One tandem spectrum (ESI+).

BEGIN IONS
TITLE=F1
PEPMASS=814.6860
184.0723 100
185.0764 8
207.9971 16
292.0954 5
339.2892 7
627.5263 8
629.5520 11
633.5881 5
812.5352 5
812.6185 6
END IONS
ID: Tentatively the lipid SM 42:2;O2 (C47H93N2O6P, [M+H]+). The selected precursor is its M+1 isotope peak. Retention 405 s.

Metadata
Organism: Homo sapiens
Instrument: maXis
Clinical group: cystic fibrosis
Extract: ethyl acetate and methanol
Method: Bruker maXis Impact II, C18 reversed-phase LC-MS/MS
Material: sputum
Data set: Longitudinal CF Sputum Samples
